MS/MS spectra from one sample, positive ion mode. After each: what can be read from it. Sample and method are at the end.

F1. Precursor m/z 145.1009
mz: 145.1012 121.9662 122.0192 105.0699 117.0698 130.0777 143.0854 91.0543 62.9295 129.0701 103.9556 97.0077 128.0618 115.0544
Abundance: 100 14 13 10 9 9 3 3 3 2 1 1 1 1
Composition C11H13+; not identified further. A better scan would help confirm this. Observed at 325 s.

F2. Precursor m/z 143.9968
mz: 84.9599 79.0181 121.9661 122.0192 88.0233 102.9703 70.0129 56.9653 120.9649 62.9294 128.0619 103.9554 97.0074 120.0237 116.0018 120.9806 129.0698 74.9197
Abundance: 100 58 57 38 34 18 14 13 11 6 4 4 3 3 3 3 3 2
Likely inorganic or metal-containing ion. A better scan would help confirm this. Observed at 351 s.

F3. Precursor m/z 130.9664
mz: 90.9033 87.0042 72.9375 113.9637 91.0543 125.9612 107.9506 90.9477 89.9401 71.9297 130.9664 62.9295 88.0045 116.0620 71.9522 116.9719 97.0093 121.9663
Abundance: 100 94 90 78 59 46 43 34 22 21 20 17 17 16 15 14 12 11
Likely inorganic or metal-containing ion. Observed at 350 s.

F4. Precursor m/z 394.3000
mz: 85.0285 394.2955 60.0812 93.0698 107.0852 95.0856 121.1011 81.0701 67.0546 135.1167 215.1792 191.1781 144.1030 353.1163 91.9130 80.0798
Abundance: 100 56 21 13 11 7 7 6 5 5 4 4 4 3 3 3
Low-mass fragments fit 135.1167 C10H15+, 121.1011 C9H13+, 107.0852 C8H11+, 95.0856 C7H11+, 93.0698 C7H9+, 85.0285 C4H5O2+, 81.0701 C6H9+, 67.0546 C5H7+, 60.0812 C3H10N+. Possible markers: 85.0285 (the acylcarnitine marker). Formula: undetermined. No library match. Observed at 340 s.

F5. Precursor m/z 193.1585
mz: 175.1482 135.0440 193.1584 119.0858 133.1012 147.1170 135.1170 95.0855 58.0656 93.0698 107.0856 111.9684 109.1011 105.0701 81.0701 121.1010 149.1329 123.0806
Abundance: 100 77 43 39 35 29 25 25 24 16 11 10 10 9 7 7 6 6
Ion C13H21O+, likely [M+H]+ of C13H20O; structure open. Observed at 369 s.
Peak assignments: 81.0701: C6H9+ | 93.0698: C7H9+ | 95.0855: C7H11+ (C6H10O lost) | 105.0701: C8H9+ (C5H12O lost) | 107.0856: C8H11+ (C5H10O lost) | 109.1011: C8H13+ (C5H8O lost) | 119.0858: C9H11+ (C4H10O lost) | 121.1010: C9H13+ (C4H8O lost) | 123.0806: C8H11O+ (C5H10 lost) | 133.1012: C10H13+ (C3H8O lost) | 135.1170: C10H15+ (C3H6O lost) | 147.1170: C11H15+ (C2H6O lost) | 149.1329: C11H17+ (C2H4O lost) | 175.1482: C13H19+ (H2O lost) | 193.1584: C13H21O+ precursor

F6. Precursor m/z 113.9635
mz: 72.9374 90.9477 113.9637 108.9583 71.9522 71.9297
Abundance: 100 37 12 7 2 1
Likely iron adduct ion: FeC2H4NO+. Observed at 326 s.

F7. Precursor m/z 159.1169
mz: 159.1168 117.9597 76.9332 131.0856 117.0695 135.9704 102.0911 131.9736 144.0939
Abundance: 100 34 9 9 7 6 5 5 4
Ion formula probably C12H15+. A better scan would help confirm this. Observed at 353 s.

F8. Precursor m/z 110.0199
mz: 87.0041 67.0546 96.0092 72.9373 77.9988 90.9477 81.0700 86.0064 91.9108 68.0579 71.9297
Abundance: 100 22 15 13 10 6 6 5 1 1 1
Formula: undetermined. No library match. Observed at 367 s.

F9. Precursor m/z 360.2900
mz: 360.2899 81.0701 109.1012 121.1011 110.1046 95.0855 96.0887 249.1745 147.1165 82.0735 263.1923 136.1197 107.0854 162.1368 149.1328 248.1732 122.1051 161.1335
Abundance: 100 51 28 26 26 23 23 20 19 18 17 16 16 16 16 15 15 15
Candidate ion formulas, none certain: C23H38NO2+, score 0.58. If right, neutral C23H37NO2, [M+H]+. Under C23H38NO2+: fragments: 161.1335 C12H17+, 149.1328 C11H17+, 147.1165 C11H15+, 121.1011 C9H13+, 109.1012 C8H13+, 107.0854 C8H11+, 95.0855 C7H11+, 81.0701 C6H9+. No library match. Observed at 346 s.

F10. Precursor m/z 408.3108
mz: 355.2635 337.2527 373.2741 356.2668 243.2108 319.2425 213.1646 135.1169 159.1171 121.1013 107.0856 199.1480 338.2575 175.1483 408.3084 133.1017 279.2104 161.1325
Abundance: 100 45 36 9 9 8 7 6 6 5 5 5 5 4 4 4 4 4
[M+NH4]+ of C24H38O4; a weak lead is 7alpha-hydroxy-3-oxo-5beta-cholan-24-oate, CC(CCC(=O)O)C1CCC2C3C(O)CC4CC(=O)CCC4(C)C3CCC12C or something close to it. Class: Steroids and steroid derivatives. Observed at 348 s.
Possible structures for C24H38O4 [M+NH4]+ (probability): Apocholic acid, CC(CCC(=O)O)C1CCC2=C3CCC4CC(O)CCC4(C)C3CC(O)C21C, p=0.30 | 7alpha-hydroxy-3-oxo-5beta-cholan-24-oate, CC(CCC(=O)O)C1CCC2C3C(O)CC4CC(=O)CCC4(C)C3CCC12C, p=0.12 | none of these, p=0.58
Peak assignments: 107.0856: C8H11+ | 121.1013: C9H13+ | 135.1169: C10H15+ | 159.1171: C12H15+ | 175.1483: C13H19+ | 199.1480: C15H19+ | 213.1646: C16H21+ | 243.2108: C18H27+ | 319.2425: C24H31+ (H11NO4 lost) | 337.2527: C24H33O+ (H9NO3 lost) | 355.2635: C24H35O2+ (2 H2O + NH3 lost) | 373.2741: C24H37O3+ (H2O + NH3 lost) | 408.3084: C24H42NO4+ precursor

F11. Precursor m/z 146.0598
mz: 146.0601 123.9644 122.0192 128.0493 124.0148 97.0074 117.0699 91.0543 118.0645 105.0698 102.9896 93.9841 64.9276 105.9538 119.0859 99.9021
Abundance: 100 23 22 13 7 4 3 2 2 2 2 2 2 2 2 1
Composition C9H8NO+; not identified further. Observed at 337 s.

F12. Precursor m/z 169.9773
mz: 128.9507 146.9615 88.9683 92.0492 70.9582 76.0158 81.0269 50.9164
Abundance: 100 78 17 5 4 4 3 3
Likely inorganic or metal-containing ion. Observed at 341 s.

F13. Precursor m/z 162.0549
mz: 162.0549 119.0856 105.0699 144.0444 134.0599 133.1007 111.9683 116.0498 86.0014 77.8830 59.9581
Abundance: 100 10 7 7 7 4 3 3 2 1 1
Ion C9H8NO2+, likely [M+H]+ of C9H7NO2; structure open. Observed at 334 s.

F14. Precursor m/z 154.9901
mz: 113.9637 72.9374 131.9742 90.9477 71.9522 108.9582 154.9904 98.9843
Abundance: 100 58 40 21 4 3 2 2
Likely inorganic or metal-containing ion. Observed at 363 s.

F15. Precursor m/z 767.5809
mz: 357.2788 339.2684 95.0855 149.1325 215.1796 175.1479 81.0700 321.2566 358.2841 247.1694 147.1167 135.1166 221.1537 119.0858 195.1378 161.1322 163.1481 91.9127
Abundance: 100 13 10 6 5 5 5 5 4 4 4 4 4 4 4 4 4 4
[M+H]+ of C48H78O7; a weak lead is CC(CCC(=O)OC1CCC2(C)C(CCC3C2CC(O)C2(C)C(C(C)CCC(=O)O)CCC32)C1)C1CCC2C3CCC4CC(O)CCC4(C)C3CC(O)C12C or something close to it. Class: Steroids and steroid derivatives. Observed at 346 s.
Peak assignments: 81.0700: C6H9+ | 95.0855: C7H11+ | 135.1166: C10H15+ | 147.1167: C11H15+ | 149.1325: C11H17+ | 175.1479: C13H19+ | 215.1796: C16H23+ | 221.1537: C14H21O2+ | 247.1694: C16H23O2+ | 321.2566: C24H33+ | 339.2684: C24H35O+ | 357.2788: C24H37O2+

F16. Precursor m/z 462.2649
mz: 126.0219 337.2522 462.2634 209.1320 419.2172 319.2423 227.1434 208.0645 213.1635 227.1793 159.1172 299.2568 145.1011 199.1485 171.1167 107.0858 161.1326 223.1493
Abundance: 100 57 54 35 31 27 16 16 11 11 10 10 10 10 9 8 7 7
Low-mass fragments fit 171.1167 C13H15+, 161.1326 C12H17+, 159.1172 C12H15+, 145.1011 C11H13+, 107.0858 C8H11+. Candidate ion formulas, none certain: C26H40NO4S+, score 0.10. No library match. Observed at 354 s.

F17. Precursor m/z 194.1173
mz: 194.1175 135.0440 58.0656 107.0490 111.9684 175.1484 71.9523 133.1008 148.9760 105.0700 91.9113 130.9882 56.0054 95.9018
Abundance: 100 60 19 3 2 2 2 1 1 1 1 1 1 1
Tentatively (4-carboxyphenyl)methyl-trimethylazanium, C[N+](C)(C)Cc1ccc(C(=O)O)cc1 (C11H16NO2, [M]+). Observed at 328 s.
Possible structures for C11H16NO2 [M]+ (probability): (4-carboxyphenyl)methyl-trimethylazanium, C[N+](C)(C)Cc1ccc(C(=O)O)cc1, p=0.58 | (3-carboxyphenyl)methyl-trimethylazanium, C[N+](C)(C)Cc1cccc(C(=O)O)c1, p=0.06 | none of these, p=0.36
Peak assignments: 58.0656: C3H8N+ | 107.0490: C7H7O+ (C4H9NO lost) | 135.0440: C8H7O2+ (C3H9N lost) | 194.1175: C11H16NO2+ precursor

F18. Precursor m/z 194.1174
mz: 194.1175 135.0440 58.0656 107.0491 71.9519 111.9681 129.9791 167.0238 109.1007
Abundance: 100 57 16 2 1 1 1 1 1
Tentatively (4-carboxyphenyl)methyl-trimethylazanium, C[N+](C)(C)Cc1ccc(C(=O)O)cc1 (C11H16NO2, [M]+). Observed at 359 s.
Possible structures for C11H16NO2 [M]+ (probability): (4-carboxyphenyl)methyl-trimethylazanium, C[N+](C)(C)Cc1ccc(C(=O)O)cc1, p=0.58 | (3-carboxyphenyl)methyl-trimethylazanium, C[N+](C)(C)Cc1cccc(C(=O)O)c1, p=0.06 | none of these, p=0.36
Peak assignments: 58.0656: C3H8N+ | 135.0440: C8H7O2+ (C3H9N lost) | 194.1175: C11H16NO2+ precursor

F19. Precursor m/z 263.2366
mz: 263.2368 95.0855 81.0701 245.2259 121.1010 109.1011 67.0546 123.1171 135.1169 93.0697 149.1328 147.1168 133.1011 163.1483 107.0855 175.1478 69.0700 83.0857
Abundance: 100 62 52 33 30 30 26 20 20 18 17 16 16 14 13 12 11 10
Composition C18H31O+; not identified further. Class: Fatty Acyls. Observed at 361 s.
Peak assignments: 67.0546: C5H7+ | 69.0700: C5H9+ | 81.0701: C6H9+ | 83.0857: C6H11+ | 93.0697: C7H9+ | 95.0855: C7H11+ | 107.0855: C8H11+ | 109.1011: C8H13+ | 121.1010: C9H13+ | 123.1171: C9H15+ | 133.1011: C10H13+ | 135.1169: C10H15+ | 147.1168: C11H15+ | 149.1328: C11H17+ | 163.1483: C12H19+ | 175.1478: C13H19+ (C5H12O lost) | 245.2259: C18H29+ (H2O lost) | 263.2368: C18H31O+ precursor

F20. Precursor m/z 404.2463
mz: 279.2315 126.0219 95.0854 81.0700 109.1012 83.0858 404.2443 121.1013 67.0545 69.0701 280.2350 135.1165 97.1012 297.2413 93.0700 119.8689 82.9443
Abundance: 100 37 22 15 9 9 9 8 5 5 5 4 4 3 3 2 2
Tentatively the lipid FA 18:2;O amide of taurine (C20H37NO5S, [M+H]+). Observed at 333 s.
Peak assignments: 67.0545: C5H7+ | 69.0701: C5H9+ | 81.0700: C6H9+ | 83.0858: C6H11+ | 95.0854: C7H11+ | 97.1012: C7H13+ | 109.1012: C8H13+ | 121.1013: C9H13+ | 126.0219: C2H8NO3S+ | 135.1165: C10H15+ | 279.2315: C18H31O2+ | 404.2443: C20H38NO5S+ precursor

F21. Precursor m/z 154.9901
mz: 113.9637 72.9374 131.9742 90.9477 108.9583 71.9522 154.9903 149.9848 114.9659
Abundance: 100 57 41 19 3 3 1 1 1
Likely inorganic or metal-containing ion. Observed at 331 s.

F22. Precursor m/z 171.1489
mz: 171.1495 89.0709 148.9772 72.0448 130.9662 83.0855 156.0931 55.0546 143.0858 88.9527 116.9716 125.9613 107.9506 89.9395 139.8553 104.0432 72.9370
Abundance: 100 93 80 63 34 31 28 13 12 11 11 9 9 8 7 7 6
[M+H]+ of C9H18N2O; a weak lead is 3-Cyclohexyl-1,1-dimethylurea, CN(C)C(=O)NC1CCCCC1 or something close to it. Observed at 330 s.
Possible structures for C9H18N2O [M+H]+ (probability): 3-Cyclohexyl-1,1-dimethylurea, CN(C)C(=O)NC1CCCCC1, p=0.46 | none of these, p=0.54
Peak assignments: 55.0546: C4H7+ | 72.0448: C3H6NO+ (C6H13N lost) | 83.0855: C6H11+ (C3H8N2O lost) | 89.0709: C3H9N2O+ (C6H10 lost) | 171.1495: C9H19N2O+ precursor

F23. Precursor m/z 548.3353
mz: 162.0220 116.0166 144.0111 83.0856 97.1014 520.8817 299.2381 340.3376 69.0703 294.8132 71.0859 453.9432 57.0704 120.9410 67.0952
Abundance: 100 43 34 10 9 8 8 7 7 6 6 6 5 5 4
Low-mass fragments fit 97.1014 C7H13+, 83.0856 C6H11+, 71.0859 C5H11+, 69.0703 C5H9+, 57.0704 C4H9+. Formula: undetermined. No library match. Observed at 336 s.

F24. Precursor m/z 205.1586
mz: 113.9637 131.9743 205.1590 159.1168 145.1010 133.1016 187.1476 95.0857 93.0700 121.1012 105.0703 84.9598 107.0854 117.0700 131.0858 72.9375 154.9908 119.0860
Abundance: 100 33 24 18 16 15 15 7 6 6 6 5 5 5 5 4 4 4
Composition C14H21O+; not identified further. Much of the strong signal is not assigned to this ion. Observed at 329 s.

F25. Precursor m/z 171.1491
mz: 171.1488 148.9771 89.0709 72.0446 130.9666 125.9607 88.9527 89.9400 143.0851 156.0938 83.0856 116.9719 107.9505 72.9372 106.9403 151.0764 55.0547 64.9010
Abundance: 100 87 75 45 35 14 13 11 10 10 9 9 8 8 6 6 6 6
Ion formula probably C9H19N2O+. Observed at 364 s.

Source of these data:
Organism: Mus musculus
Mass spectrometer: Q Exactive
Time: day -1
Setting: normal light:dark cycle
Latitude and longitude as deposited: 40.10 N, 107.25 W
Material: feces
Social defeat: SD
Strain: C57BL/6N
Treatment: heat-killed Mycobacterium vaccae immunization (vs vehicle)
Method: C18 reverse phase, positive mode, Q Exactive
Title: ONR Primary - Stool
Keywords: GNPS, stool, sleep, metabolomics
